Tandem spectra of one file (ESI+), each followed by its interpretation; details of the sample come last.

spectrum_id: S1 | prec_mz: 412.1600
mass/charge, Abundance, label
331.1175, 7661, C18H19O6+ (loss of CH7NO3)
331.1547, 5103, 
349.1295, 6357, C18H21O7+ (loss of CH5NO2)
359.1110, 5229, 
359.1514, 5186, 
377.1195, 10000, 
377.1609, 4978, 
394.1495, 5923, C19H24NO8+ (loss of H2O)
395.1290, 7915, 
412.1583, 3784, precursor
Annotation: The ion is C19H26NO9+. Estimated probability 0.99. tR 4.1 min.

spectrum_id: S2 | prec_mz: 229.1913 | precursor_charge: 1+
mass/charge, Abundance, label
85.0650, 2878, C5H9O+ (loss of C7H16N2O)
95.0493, 2249, C6H7O+ (loss of C6H18N2O)
100.1122, 7485, C6H14N+ (loss of C6H11NO2)
127.0755, 1838, C7H11O2+ (loss of C5H14N2)
151.0755, 1681, 
156.1385, 5142, C9H18NO+ (loss of C3H7NO)
165.0913, 1375, 
169.0863, 2803, 
173.1651, 10000, C9H21N2O+ (loss of C3H4O)
229.1917, 3499, precursor
Annotation: [M+H]+ of C12H24N2O2; best candidate, uncertain: N-[6-(propanoylamino)hexyl]propanamide, CCC(=O)NCCCCCCNC(=O)CC. Estimated probability 0.52. tR 4.2 min.
Candidates for C12H24N2O2 [M+H]+, with the chance of each: N-[6-(propanoylamino)hexyl]propanamide, CCC(=O)NCCCCCCNC(=O)CC: 0.52; something else: 0.48

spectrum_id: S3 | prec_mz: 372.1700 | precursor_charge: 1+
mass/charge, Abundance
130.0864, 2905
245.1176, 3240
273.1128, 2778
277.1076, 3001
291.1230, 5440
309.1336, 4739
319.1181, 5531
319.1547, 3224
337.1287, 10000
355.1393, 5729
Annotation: Reads as calcium adduct ion (CaC16H30NO6+). Estimated probability 0.80. tR 4.3 min.

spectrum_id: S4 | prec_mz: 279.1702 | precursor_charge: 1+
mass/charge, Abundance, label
86.0966, 10000, C5H12N+ (loss of C10H11NO3)
120.0811, 631, C8H10N+ (loss of C7H13NO3)
149.0233, 406, C8H5O3+ (loss of C7H18N2)
166.0865, 833, C9H12NO2+ (loss of C6H11NO)
173.0962, 391, 
229.1341, 446, C14H17N2O+ (loss of CH6O2)
234.1123, 374, 
261.1232, 926, 
261.1601, 1124, C15H21N2O2+ (loss of H2O)
279.1716, 3376, precursor
Annotation: Tentatively H-Leu-Phe-OH, CC(C)CC(N)C(=O)NC(Cc1ccccc1)C(=O)O or a related isomer (C15H22N2O3, [M+H]+). Estimated probability 0.58. tR 4.0 min.
Candidates for C15H22N2O3 [M+H]+, with the chance of each: H-Leu-Phe-OH, CC(C)CC(N)C(=O)NC(Cc1ccccc1)C(=O)O: 0.22; H-Ile-Phe, CCC(C)C(N)C(=O)NC(Cc1ccccc1)C(=O)O: 0.07; something else: 0.71

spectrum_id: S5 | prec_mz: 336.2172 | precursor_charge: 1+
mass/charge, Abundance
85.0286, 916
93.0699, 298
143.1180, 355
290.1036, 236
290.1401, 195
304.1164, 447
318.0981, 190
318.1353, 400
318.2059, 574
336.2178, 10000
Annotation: The ion is C19H30NO4+. tR 4.0 min.

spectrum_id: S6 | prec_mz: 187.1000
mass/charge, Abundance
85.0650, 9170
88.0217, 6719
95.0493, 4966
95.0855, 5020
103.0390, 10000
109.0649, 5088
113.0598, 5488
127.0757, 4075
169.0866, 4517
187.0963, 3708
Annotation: By mass alone: 95.0855 C7H11+. tR 4.1 min.

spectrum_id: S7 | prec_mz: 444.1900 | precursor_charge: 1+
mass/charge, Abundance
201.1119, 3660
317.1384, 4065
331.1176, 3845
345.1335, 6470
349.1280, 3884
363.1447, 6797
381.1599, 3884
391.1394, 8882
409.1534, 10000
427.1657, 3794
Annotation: Neutral losses: H2O + NH3 to 409.1534. tR 4.3 min.

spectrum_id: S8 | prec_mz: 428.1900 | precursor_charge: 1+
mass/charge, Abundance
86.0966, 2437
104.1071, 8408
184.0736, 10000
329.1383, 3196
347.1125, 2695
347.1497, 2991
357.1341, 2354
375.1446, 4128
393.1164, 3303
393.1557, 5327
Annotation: By mass alone: 104.1071 C5H14NO+, 86.0966 C5H12N+. tR 4.4 min.

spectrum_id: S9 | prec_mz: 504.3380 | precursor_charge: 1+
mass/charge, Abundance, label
87.0442, 732, C4H7O2+
89.0598, 10000, C4H9O2+
131.0705, 351, 
133.0861, 9067, C6H13O3+
177.1124, 3303, C8H17O4+
212.1184, 2198, 
221.1386, 615, C10H21O5+
415.2540, 386, 
459.2806, 2571, C20H43O11+ (loss of C2H7N)
504.3392, 1107, precursor
Annotation: [M+NH4]+ of C22H46O11; best candidate, uncertain: CCOCCOCCOCCOCCOCCOCCOCCOCCOCCOCCO. Class: Organooxygen compounds. Estimated probability 0.64. tR 4.1 min.
Candidates for C22H46O11 [M+NH4]+, with the chance of each: CCOCCOCCOCCOCCOCCOCCOCCOCCOCCOCCO: 0.64; OCCOCCOCCOCCOCCCCOCCOCCOCCOCCOCCO: 0.03; something else: 0.33

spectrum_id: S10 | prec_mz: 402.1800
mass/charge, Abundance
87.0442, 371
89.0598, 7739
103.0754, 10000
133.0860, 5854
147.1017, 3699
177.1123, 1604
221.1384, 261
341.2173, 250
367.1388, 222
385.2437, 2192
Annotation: Reads as calcium adduct ion (CaC17H32NO7+). This scan alone may not settle the call. Estimated probability 0.84. tR 4.2 min.

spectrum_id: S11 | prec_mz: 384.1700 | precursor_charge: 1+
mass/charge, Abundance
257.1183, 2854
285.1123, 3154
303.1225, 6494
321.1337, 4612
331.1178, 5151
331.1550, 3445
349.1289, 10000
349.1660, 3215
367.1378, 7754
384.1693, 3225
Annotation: Likely metal adduct ion. Estimated probability 0.78. tR 4.3 min.

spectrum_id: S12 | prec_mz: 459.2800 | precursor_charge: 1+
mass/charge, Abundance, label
87.0442, 518, C4H7O2+
89.0598, 6733, C4H9O2+
94.0652, 627, 
119.0605, 759, 
133.0861, 3894, C6H13O3+
177.1124, 853, C8H17O4+
195.0918, 302, 
212.1185, 10000, 
Annotation: The ion is C20H43O11+. Estimated probability 0.98. tR 4.1 min.

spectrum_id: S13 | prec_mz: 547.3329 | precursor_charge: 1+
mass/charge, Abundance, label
87.0442, 1115, C4H7O2+
89.0599, 10000, C4H9O2+ from *CCOCCO
131.0705, 314, 
133.0861, 5762, C6H13O3+ from *CCOCCOCCO
177.1124, 1188, C8H17O4+ from *CCOCCOCCOCCO
447.3492, 220, 
Annotation: [M+H]+ of C24H50O13, probably dodecaethylene glycol, OCCOCCOCCOCCOCCOCCOCCOCCOCCOCCOCCOCCO. Estimated probability 0.84. tR 4.4 min.
Candidates for C24H50O13 [M+H]+, with the chance of each: dodecaethylene glycol, OCCOCCOCCOCCOCCOCCOCCOCCOCCOCCOCCOCCO: 0.84; something else: 0.16

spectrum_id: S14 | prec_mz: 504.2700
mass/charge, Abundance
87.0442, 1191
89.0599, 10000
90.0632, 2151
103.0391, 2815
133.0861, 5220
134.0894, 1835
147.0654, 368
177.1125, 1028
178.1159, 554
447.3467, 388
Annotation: By mass alone: 133.0861 C6H13O3+, 103.0391 C4H7O3+, 89.0599 C4H9O2+, 87.0442 C4H7O2+. Candidate ion formulas, none certain: C22H44NNaO8P+ (score 0.25, explains 75%). tR 4.3 min.

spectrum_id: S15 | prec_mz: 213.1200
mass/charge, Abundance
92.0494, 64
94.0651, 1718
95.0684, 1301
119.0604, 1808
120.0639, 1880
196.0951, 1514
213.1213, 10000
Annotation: Unknown. tR 4.1 min.

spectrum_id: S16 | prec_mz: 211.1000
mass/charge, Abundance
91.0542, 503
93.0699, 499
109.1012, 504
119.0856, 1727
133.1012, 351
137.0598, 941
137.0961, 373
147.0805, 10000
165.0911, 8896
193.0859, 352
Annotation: By mass alone: 119.0856 C9H11+, 109.1012 C8H13+, 91.0542 C7H7+. tR 4.2 min.

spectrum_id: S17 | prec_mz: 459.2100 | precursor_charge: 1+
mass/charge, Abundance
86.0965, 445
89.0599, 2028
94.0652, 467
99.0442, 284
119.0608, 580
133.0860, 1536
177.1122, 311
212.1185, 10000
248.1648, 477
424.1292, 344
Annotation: By mass alone: 133.0860 C6H13O3+, 119.0608 C7H7N2+, 89.0599 C4H9O2+. Candidate ion formulas, none certain: C20H35N4O4S2+ (score 0.17, explains 83%). tR 4.1 min.

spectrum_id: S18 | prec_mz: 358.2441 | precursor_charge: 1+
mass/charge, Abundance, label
89.0598, 7227, C4H9O2+
103.0754, 10000, C5H11O2+
133.0860, 5166, C6H13O3+
147.1017, 4048, C7H15O3+
177.1123, 1425, C8H17O4+ (loss of C7H19NO4)
277.1078, 563, 
323.1134, 944, 
341.1241, 606, 
341.2173, 3416, C15H33O8+ (loss of NH3)
358.2395, 592, 
Annotation: Tentatively COCCOCCOCCOCCOCCOCCOCCO or a related isomer (C15H32O8, [M+NH4]+). Estimated probability 0.51. tR 4.0 min.
Candidates for C15H32O8 [M+NH4]+, with the chance of each: COCCOCCOCCOCCOCCOCCOCCO: 0.40; something else: 0.60

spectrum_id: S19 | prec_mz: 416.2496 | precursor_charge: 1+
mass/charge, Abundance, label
87.0442, 392, 
89.0598, 3347, C4H9O2+
103.0390, 313, 
103.0755, 264, 
117.0547, 10000, C5H9O3+
133.0861, 2573, C6H13O3+
161.0811, 1064, C7H13O4+
177.1124, 786, C8H17O4+
399.2209, 662, 
416.2513, 310, precursor
Annotation: Tentatively COC(=O)COCCOCCOCCOCCOCCOCCOCCO or a related isomer (C17H34O10, [M+NH4]+). Estimated probability 0.52. tR 4.3 min.
Candidates for C17H34O10 [M+NH4]+, with the chance of each: COC(=O)COCCOCCOCCOCCOCCOCCOCCO: 0.38; something else: 0.62

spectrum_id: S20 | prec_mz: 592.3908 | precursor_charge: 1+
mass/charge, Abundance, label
84.0810, 396, 
86.0964, 932, 
87.0442, 1069, C4H7O2+
89.0598, 10000, C4H9O2+
131.0706, 400, C6H11O3+
133.0860, 8247, C6H13O3+
161.0955, 378, 
177.1124, 2778, C8H17O4+
547.3320, 1074, C24H51O13+ (loss of C2H7N)
592.3906, 938, precursor
Annotation: Likely formula C26H54O13 ([M+NH4]+, ion C26H58NO13+). Class: Organooxygen compounds. Estimated probability 0.75. tR 4.4 min.
Candidates for C26H54O13 [M+NH4]+, with the chance of each: CCOCCOCCOCCOCCOCCOCCOCCOCCOCCOCCOCCOCCO: 0.43; OCCOCCOCCOCCOCCOCCCCOCCOCCOCCOCCOCCOCCO: 0.05; something else: 0.52

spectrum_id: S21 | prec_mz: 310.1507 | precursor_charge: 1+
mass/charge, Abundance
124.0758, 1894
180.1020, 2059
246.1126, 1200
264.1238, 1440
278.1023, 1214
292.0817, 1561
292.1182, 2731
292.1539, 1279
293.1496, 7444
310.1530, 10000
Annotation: Best ion formula, uncertain: C12H24NO8+. This scan alone may not settle the call. tR 4.0 min.

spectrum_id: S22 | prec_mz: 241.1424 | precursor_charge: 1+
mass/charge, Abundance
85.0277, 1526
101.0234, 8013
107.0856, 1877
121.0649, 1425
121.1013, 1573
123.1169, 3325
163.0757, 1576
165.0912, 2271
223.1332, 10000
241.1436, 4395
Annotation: By mass alone: 165.0912 C10H13O2+, 123.1169 C9H15+, 121.1013 C9H13+, 121.0649 C8H9O+, 107.0856 C8H11+, 101.0234 C4H5O3+. tR 4.4 min.

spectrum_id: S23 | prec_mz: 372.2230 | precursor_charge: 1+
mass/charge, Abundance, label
89.0598, 3071, C4H9O2+ from *CCOCCO
117.0547, 10000, C5H9O3+
133.0860, 2242, C6H13O3+ from *CCOCCOCCO
161.0812, 1017, C7H13O4+
177.1126, 619, C8H17O4+ from *CCOCCOCCOCCO
291.1254, 620, 
319.1214, 588, 
337.1321, 952, 
355.2011, 1064, 
372.2219, 1099, precursor
Annotation: [M+NH4]+ of C15H30O9, probably COC(=O)COCCOCCOCCOCCOCCOCCO. Estimated probability 0.71. tR 4.1 min.
Candidates for C15H30O9 [M+NH4]+, with the chance of each: COC(=O)COCCOCCOCCOCCOCCOCCO: 0.71; O=C(O)CCOCCOCCOCCOCCOCCOCCO: 0.05; something else: 0.24

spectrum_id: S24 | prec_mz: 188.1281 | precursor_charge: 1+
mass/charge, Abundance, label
83.0857, 1163, C6H11+ (loss of C3H7NO3)
97.1012, 2710, C7H13+ (loss of C2H5NO3)
107.0856, 3291, C8H11+ (loss of CH7NO3)
124.1122, 1514, C8H14N+ (loss of CH2O2 + H2O)
125.0962, 3972, C8H13O+ (loss of CH5NO2)
135.0805, 2705, C9H11O+ (loss of 2 H2O + NH3)
142.1228, 2045, C8H16NO+ (loss of CH2O2)
152.1071, 1141, C9H14NO+ (loss of 2 H2O)
153.0911, 2068, C9H13O2+ (loss of H2O + NH3)
170.1176, 10000, C9H16NO2+ (loss of H2O)
Annotation: [M+H]+ of C9H17NO3; best candidate, uncertain: 9-amino-9-oxononanoic acid, NC(=O)CCCCCCCC(=O)O. Class: Fatty Acyls. Estimated probability 0.53. tR 4.1 min.
Candidates for C9H17NO3 [M+H]+, with the chance of each: 9-amino-9-oxononanoic acid, NC(=O)CCCCCCCC(=O)O: 0.53; 8-amino-7-oxononanoic acid, CC(N)C(=O)CCCCCC(=O)O: 0.07; 8-amino-2-methyl-8-oxooctanoic acid, CC(CCCCCC(N)=O)C(=O)O: 0.05; something else: 0.35

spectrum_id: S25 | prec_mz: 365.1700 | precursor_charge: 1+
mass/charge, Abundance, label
260.1147, 557, 
261.1246, 367, C14H17N2O3+ (loss of C4H8O3)
273.1205, 378, C12H19NO6+•
287.1370, 390, C13H21NO6+•
301.1115, 348, 
315.1331, 1310, 
333.1444, 1304, C17H21N2O5+ (loss of CH4O)
347.1180, 371, 
347.1600, 2484, C18H23N2O5+ (loss of H2O)
365.1711, 10000, precursor
Annotation: Likely formula C18H24N2O6 ([M+H]+, ion C18H25N2O6+). Estimated probability 0.85. tR 4.0 min.

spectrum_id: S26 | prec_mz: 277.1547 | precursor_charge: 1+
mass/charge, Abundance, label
120.0809, 3967, C8H10N+ (loss of C7H11NO3)
129.0523, 524, 
130.0863, 10000, C6H12NO2+ (loss of C9H9NO)
157.0762, 3323, C10H9N2+ (loss of C5H12O3)
158.0602, 455, C10H8NO+ (loss of C5H13NO2)
175.0868, 1042, C10H11N2O+ (loss of C5H10O2)
190.1227, 533, C12H16NO+ (loss of C3H5NO2)
217.0978, 1339, C12H13N2O2+ (loss of C3H8O)
232.1334, 2761, C14H18NO2+ (loss of CH3NO)
277.1545, 3979, precursor
Annotation: Best ion formula, uncertain: C15H21N2O3+. Estimated probability 0.76. tR 4.4 min.

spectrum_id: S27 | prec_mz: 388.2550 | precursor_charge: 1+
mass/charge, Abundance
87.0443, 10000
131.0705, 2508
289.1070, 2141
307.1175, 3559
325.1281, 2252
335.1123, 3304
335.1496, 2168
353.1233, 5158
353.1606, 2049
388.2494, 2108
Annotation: The ion is C16H38NO9+. This scan alone may not settle the call. Some main peaks are unassigned, so the spectrum may be mixed. tR 4.3 min.

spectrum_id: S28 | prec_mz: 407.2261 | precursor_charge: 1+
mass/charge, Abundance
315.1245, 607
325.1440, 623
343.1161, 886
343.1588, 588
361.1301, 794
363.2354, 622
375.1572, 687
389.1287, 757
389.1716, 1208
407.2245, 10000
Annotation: Best ion formula, uncertain: C17H36NaO9+. This ion alone may not settle the call. tR 4.2 min.

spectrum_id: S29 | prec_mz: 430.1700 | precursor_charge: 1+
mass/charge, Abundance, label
89.0598, 5205, C4H9O2+
303.1228, 4304, C17H19O5+ (loss of C2H9NO5)
331.1175, 4165, C18H19O6+ (loss of CH9NO4)
349.1283, 7363, C18H21O7+ (loss of CH7NO3)
359.1484, 3652, 
367.1390, 4275, C18H23O8+ (loss of CH5NO2)
377.1231, 8296, C19H21O8+ (loss of 2 H2O + NH3)
377.1610, 4092, 
395.1317, 10000, 
413.1433, 3689, C19H25O10+ (loss of NH3)
Annotation: Likely formula C19H24O10 ([M+NH4]+, ion C19H28NO10+). Estimated probability 0.96. tR 4.2 min.

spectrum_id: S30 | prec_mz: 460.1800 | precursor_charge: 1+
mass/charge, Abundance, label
301.1066, 5083, C17H17O5+ (loss of C3H13NO6)
347.1132, 5605, C18H19O7+ (loss of C2H11NO4)
361.1278, 8003, C19H21O7+ (loss of CH9NO4)
365.1236, 6108, C18H21O8+ (loss of C2H9NO3)
379.1390, 9136, C19H23O8+ (loss of CH7NO3)
389.1211, 5537, 
397.1503, 5151, C19H25O9+ (loss of CH5NO2)
407.1276, 9839, 
425.1425, 10000, 
447.3473, 4995, 
Annotation: The ion is C20H30NO11+. Estimated probability 0.99. tR 4.4 min.

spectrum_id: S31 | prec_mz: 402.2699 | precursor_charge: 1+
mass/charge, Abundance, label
89.0599, 7808, C4H9O2+
103.0755, 10000, C5H11O2+
133.0861, 5254, C6H13O3+
147.1018, 3799, C7H15O3+
303.1226, 2245, 
321.1337, 2971, 
331.1179, 1898, 
349.1287, 3474, 
367.1389, 4084, 
385.2430, 2098, C17H37O9+ (loss of NH3)
Annotation: Tentatively COCCOCCOCCOCCOCCOCCOCCOCCO or a related isomer (C17H36O9, [M+NH4]+). Estimated probability 0.52. tR 4.2 min.
Candidates for C17H36O9 [M+NH4]+, with the chance of each: COCCOCCOCCOCCOCCOCCOCCOCCO: 0.35; something else: 0.65

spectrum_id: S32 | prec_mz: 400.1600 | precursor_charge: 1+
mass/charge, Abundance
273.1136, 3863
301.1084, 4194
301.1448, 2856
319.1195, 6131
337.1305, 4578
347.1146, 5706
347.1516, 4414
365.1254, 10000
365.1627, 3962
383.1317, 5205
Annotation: The ion is C18H26NO9+. This scan alone may not settle the call. tR 3.9 min.

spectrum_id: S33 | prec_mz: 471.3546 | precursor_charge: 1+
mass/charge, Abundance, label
100.1120, 750, C6H14N+
114.0914, 1738, C6H12NO+ from *C(=O)CCCCCN
209.1651, 1098, C12H21N2O+
227.1757, 872, C12H23N2O2+ from *C(=O)CCCCCNC(=O)CCCCCN
228.1595, 1437, C12H22NO3+ from *CCCCCC(=O)NCCCCCC(=O)O
245.1861, 673, C12H25N2O3+ from *NCCCCCC(=O)NCCCCCC(=O)O
341.2444, 659, C18H33N2O4+ from *CCCCCC(=O)NCCCCCC(=O)NCCCCCC(=O)O
358.2699, 1180, C18H36N3O4+ from *NCCCCCC(=O)NCCCCCC(=O)NCCCCCC(=O)O
453.3430, 771, C24H45N4O4+ (loss of H2O)
471.3543, 10000, precursor
Annotation: [M+H]+ of C24H46N4O5, probably NCCCCCC(=O)NCCCCCC(=O)NCCCCCC(=O)NCCCCCC(=O)O. Estimated probability 0.74. tR 3.9 min.
Candidates for C24H46N4O5 [M+H]+, with the chance of each: NCCCCCC(=O)NCCCCCC(=O)NCCCCCC(=O)NCCCCCC(=O)O: 0.74; something else: 0.26

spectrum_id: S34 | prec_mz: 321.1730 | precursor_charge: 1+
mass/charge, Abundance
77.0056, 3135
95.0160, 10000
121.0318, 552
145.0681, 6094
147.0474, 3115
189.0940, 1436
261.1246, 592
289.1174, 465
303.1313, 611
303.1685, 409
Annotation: Candidate ion formulas, none certain: C15H29O5S+ (score 0.63, explains 66%). Top candidate: [M+H]+ of C15H28O5S. If C15H29O5S+: main product ions: 189.0940 C9H17O2S+, 147.0474 C6H11O2S+, 145.0681 C7H13OS+, 121.0318 C4H9O2S+, 95.0160 C2H7O2S+, 77.0056 C2H5OS+. tR 3.9 min.

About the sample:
Source given for the study: environmental samples
Mass spectrometer: Q Exactive
Setting: coral reef, Moorea
Extract: solid-phase extraction (PPL)
Material: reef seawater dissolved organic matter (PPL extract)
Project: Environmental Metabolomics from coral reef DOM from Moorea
